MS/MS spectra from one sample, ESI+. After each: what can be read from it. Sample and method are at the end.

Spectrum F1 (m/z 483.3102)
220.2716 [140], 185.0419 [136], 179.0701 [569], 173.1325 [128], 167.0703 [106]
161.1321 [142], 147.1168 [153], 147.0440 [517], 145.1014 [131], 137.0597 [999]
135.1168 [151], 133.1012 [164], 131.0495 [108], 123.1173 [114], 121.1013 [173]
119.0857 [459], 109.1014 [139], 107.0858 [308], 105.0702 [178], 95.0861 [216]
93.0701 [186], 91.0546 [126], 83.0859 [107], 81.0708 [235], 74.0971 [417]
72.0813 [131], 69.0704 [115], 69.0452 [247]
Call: Best ion formula, uncertain: C30H43O5+. This ion alone may not settle the call. It comes off at 7.8 min.
Peak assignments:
- 69.0704 C5H9+
- 81.0708 C6H9+
- 83.0859 C6H11+
- 91.0546 C7H7+
- 93.0701 C7H9+
- 95.0861 C7H11+
- 105.0702 C8H9+
- 107.0858 C8H11+
- 109.1014 C8H13+
- 119.0857 C9H11+
- 131.0495 C9H7O+
- 137.0597 C8H9O2+
- 147.0440 C9H7O2+
- 161.1321 C12H17+
- 167.0703 C9H11O3+
- 173.1325 C13H17+
- 179.0701 C10H11O3+

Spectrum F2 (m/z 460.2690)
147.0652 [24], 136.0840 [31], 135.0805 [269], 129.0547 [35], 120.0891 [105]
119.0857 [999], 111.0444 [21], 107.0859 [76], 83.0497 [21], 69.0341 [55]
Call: By mass alone: 135.0805 C9H11O+, 119.0857 C9H11+, 107.0859 C8H11+. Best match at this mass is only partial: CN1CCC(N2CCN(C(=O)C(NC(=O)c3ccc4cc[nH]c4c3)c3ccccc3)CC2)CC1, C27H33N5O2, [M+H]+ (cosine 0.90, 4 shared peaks). It comes off at 7.8 min.

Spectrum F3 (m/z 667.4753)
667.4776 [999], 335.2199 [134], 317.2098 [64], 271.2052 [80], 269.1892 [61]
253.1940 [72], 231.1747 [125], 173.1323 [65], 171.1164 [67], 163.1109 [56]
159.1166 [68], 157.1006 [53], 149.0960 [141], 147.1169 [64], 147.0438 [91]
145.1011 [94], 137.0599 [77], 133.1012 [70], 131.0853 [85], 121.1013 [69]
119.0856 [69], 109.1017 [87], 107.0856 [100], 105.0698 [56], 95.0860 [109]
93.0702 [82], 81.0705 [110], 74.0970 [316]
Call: By mass alone: 173.1323 C13H17+, 149.0960 C10H13O+, 137.0599 C8H9O2+, 131.0853 C10H11+, 119.0856 C9H11+, 109.1017 C8H13+, 107.0856 C8H11+, 105.0698 C8H9+, 95.0860 C7H11+, 93.0702 C7H9+. It comes off at 7.9 min.

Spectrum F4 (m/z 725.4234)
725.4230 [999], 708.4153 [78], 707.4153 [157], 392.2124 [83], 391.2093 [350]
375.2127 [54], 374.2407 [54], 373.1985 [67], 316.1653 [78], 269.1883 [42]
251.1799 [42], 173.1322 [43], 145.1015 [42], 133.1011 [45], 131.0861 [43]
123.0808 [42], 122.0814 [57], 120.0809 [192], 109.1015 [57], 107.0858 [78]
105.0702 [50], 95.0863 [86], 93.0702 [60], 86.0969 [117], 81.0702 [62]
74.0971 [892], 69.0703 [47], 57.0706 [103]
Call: Losses from the precursor: H2O to 707.4153. By mass alone: 122.0814 C4H12NO3+, 120.0809 C8H10N+, 109.1015 C8H13+, 107.0858 C8H11+, 105.0702 C8H9+, 93.0702 C7H9+, 86.0969 C5H12N+, 81.0702 C6H9+, 69.0703 C5H9+. Often a marker: 120.0809 (phenylalanine immonium); isomers are possible. It comes off at 7.9 min.

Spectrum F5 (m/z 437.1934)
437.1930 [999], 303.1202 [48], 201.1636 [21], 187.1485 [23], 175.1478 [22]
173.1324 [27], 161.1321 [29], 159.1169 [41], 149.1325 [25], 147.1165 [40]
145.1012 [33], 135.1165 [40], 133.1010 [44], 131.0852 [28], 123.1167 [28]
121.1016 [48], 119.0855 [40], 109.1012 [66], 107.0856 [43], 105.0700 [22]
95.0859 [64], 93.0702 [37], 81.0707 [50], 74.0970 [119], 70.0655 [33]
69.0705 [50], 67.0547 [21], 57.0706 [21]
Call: By mass alone: 173.1324 C13H17+, 149.1325 C11H17+, 131.0852 C10H11+, 119.0855 C9H11+, 109.1012 C8H13+, 107.0856 C8H11+, 105.0700 C8H9+, 95.0859 C7H11+, 93.0702 C7H9+, 70.0655 C4H8N+, 67.0547 C5H7+. Often a marker: 70.0655 (proline immonium); isomers are possible. It comes off at 8.0 min.

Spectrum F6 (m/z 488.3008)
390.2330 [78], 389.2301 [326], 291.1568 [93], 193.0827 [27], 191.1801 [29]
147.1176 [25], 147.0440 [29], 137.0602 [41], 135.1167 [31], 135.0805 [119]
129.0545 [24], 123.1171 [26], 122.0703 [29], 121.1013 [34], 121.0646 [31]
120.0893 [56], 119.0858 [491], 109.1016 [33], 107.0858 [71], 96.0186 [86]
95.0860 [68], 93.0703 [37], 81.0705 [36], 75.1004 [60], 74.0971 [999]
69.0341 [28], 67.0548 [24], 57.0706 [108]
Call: Best ion formula, uncertain: C28H42NO6+. A better scan would help confirm this. It comes off at 8.0 min.
Peak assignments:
- 57.0706 C4H9+
- 95.0860 C7H11+
- 107.0858 C8H11+
- 119.0858 C9H11+
- 135.0805 C9H11O+
- 137.0602 C8H9O2+

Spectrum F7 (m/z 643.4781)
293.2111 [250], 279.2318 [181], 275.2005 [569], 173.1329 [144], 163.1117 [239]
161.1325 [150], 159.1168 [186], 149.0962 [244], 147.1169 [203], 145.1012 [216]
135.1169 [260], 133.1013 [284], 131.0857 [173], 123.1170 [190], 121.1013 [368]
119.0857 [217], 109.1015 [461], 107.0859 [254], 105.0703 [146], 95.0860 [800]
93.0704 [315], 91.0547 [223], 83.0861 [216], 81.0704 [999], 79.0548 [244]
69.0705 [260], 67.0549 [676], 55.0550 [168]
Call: By mass alone: 173.1329 C13H17+, 163.1117 C11H15O+, 161.1325 C12H17+, 149.0962 C10H13O+, 131.0857 C10H11+, 119.0857 C9H11+, 109.1015 C8H13+, 107.0859 C8H11+, 105.0703 C8H9+, 95.0860 C7H11+, 93.0704 C7H9+, 91.0547 C7H7+, 83.0861 C6H11+, 81.0704 C6H9+. Often a marker: 91.0547 (benzyl or tropylium); isomers are possible. It comes off at 8.1 min.

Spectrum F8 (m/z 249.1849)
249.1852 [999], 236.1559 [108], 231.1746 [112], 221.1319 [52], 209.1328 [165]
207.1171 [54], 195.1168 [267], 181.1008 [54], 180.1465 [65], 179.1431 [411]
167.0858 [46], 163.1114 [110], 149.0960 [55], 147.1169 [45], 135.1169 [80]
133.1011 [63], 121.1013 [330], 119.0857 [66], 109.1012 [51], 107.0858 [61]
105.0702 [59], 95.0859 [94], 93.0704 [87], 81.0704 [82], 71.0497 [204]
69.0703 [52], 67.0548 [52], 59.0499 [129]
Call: Ion C16H25O2+, likely [M+H]+ of C16H24O2; structure open. It comes off at 8.1 min.
Peak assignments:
- 59.0499 C3H7O+
- 67.0548 C5H7+
- 69.0703 C5H9+
- 71.0497 C4H7O+
- 81.0704 C6H9+
- 93.0704 C7H9+
- 95.0859 C7H11+
- 105.0702 C8H9+
- 107.0858 C8H11+
- 109.1012 C8H13+
- 119.0857 C9H11+
- 149.0960 C10H13O+
- 163.1114 C11H15O+ (C5H10O lost)
- 179.1431 C12H19O+ (C4H6O lost)
- 231.1746 C16H23O+ (H2O lost)
- 249.1852 C16H25O2+ (precursor)

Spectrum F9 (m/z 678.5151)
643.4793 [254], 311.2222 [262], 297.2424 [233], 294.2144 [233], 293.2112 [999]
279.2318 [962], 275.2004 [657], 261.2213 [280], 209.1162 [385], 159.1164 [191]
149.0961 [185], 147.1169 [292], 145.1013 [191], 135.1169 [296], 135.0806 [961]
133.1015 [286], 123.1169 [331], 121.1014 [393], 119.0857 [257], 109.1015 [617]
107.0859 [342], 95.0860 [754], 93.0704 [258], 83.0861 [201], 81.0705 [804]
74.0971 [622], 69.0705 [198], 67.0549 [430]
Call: Losses from the precursor: H2O + NH3 to 643.4793. Ranked ion formulas (unconfirmed): C36H72NO10+ (score 0.65, explains 79%). If C36H72NO10+: fragments: 643.4793 C36H67O9+, 311.2222 C18H31O4+, 297.2424 C18H33O3+, 293.2112 C18H29O3+, 279.2318 C18H31O2+, 275.2004 C18H27O2+, 261.2213 C18H29O+, 149.0961 C10H13O+, 135.0806 C9H11O+, 119.0857 C9H11+, 109.1015 C8H13+, 107.0859 C8H11+, 95.0860 C7H11+, 93.0704 C7H9+, 83.0861 C6H11+, 81.0705 C6H9+, 69.0705 C5H9+, 67.0549 C5H7+. It comes off at 8.1 min.

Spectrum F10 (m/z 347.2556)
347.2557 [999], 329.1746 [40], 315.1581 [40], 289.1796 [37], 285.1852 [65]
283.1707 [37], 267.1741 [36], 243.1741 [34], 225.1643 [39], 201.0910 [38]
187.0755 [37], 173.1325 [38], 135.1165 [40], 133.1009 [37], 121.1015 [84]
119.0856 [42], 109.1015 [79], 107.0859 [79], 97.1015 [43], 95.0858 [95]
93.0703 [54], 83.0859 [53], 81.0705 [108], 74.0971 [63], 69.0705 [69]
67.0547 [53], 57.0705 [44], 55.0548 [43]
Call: Best ion formula, uncertain: C20H36NaO3+. It comes off at 8.1 min.
Peak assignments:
- 55.0548 C4H7+
- 57.0705 C4H9+
- 67.0547 C5H7+
- 69.0705 C5H9+
- 81.0705 C6H9+
- 83.0859 C6H11+
- 93.0703 C7H9+
- 95.0858 C7H11+
- 97.1015 C7H13+
- 107.0859 C8H11+
- 109.1015 C8H13+
- 119.0856 C9H11+
- 173.1325 C13H17+
- 347.2557 C20H36NaO3+ (precursor)

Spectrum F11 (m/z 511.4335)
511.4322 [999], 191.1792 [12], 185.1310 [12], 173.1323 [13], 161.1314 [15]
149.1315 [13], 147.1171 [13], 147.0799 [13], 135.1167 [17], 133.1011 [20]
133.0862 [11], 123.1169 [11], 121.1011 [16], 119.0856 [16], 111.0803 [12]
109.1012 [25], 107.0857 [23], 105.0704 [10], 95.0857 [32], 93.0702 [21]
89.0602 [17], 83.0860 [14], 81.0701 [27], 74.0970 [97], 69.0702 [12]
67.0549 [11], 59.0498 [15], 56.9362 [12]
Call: Ion C29H60NaO5+, likely [M+Na]+ of C29H60O5; structure open. This ion alone may not settle the call. It comes off at 8.1 min.
Peak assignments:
- 59.0498 C3H7O+
- 67.0549 C5H7+
- 69.0702 C5H9+
- 81.0701 C6H9+
- 83.0860 C6H11+
- 93.0702 C7H9+
- 95.0857 C7H11+
- 105.0704 C8H9+
- 107.0857 C8H11+
- 109.1012 C8H13+
- 111.0803 C7H11O+
- 119.0856 C9H11+
- 173.1323 C13H17+
- 191.1792 C14H23+
- 511.4322 C29H60NaO5+ (precursor)

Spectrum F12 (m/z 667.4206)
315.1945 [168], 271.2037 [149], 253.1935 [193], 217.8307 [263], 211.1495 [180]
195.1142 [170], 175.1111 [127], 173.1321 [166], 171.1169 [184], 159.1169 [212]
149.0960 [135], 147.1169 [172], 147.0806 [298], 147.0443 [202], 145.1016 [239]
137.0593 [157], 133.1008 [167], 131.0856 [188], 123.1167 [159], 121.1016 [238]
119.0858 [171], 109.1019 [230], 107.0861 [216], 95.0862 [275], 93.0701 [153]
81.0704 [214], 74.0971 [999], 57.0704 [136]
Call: By mass alone: 171.1169 C13H15+, 149.0960 C10H13O+, 131.0856 C10H11+, 119.0858 C9H11+, 107.0861 C8H11+, 93.0701 C7H9+, 81.0704 C6H9+, 57.0704 C4H9+. It comes off at 8.1 min.

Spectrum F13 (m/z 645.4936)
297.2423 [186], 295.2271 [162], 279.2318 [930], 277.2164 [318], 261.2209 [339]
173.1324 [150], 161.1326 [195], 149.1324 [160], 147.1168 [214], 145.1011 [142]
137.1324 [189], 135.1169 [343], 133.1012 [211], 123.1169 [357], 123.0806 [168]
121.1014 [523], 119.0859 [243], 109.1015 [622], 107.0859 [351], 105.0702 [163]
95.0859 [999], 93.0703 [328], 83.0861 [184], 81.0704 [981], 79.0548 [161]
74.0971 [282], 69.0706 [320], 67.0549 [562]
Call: By mass alone: 173.1324 C13H17+, 161.1326 C12H17+, 149.1324 C11H17+, 137.1324 C10H17+, 123.0806 C8H11O+, 119.0859 C9H11+, 109.1015 C8H13+, 107.0859 C8H11+, 105.0702 C8H9+, 95.0859 C7H11+, 93.0703 C7H9+, 83.0861 C6H11+, 81.0704 C6H9+. It comes off at 8.2 min.

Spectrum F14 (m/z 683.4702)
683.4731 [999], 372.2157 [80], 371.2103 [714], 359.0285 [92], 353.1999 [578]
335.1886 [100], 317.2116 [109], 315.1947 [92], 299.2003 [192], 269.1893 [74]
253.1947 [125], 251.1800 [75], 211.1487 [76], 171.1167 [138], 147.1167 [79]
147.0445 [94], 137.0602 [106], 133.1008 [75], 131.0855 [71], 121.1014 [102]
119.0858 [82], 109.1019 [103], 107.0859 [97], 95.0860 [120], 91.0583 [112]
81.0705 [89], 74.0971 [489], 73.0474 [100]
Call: By mass alone: 171.1167 C13H15+, 137.0602 C8H9O2+, 131.0855 C10H11+, 119.0858 C9H11+, 107.0859 C8H11+, 95.0860 C7H11+. It comes off at 8.2 min.

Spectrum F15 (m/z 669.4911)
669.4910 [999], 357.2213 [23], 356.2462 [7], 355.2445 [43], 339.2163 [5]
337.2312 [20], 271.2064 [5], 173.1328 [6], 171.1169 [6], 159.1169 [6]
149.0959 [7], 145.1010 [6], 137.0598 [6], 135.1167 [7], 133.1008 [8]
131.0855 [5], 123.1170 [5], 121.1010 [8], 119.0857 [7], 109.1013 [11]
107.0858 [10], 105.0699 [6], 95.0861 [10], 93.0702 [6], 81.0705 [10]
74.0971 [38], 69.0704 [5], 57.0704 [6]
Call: Best ion formula, uncertain: C36H70NaO9+. A better scan would help confirm this. It comes off at 8.3 min.
Peak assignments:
- 57.0704 C4H9+
- 69.0704 C5H9+
- 81.0705 C6H9+
- 93.0702 C7H9+
- 95.0861 C7H11+
- 105.0699 C8H9+
- 107.0858 C8H11+
- 109.1013 C8H13+
- 119.0857 C9H11+
- 131.0855 C10H11+
- 137.0598 C8H9O2+
- 149.0959 C10H13O+
- 171.1169 C13H15+
- 173.1328 C13H17+
- 271.2064 C19H27O+
- 339.2163 C19H31O5+
- 669.4910 C36H70NaO9+ (precursor)

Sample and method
Source given for the study: environmental samples
Acquired on: Q Exactive HF
Preparation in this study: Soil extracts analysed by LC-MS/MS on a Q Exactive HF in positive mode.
Run details: method: positive mode LC-MS/MS, Q Exactive HF; material: forest soil; setting: forest
Project: Tuebingen Forest Soil Meta-Metabolome
Keywords: Soil, Meta-Metabolome
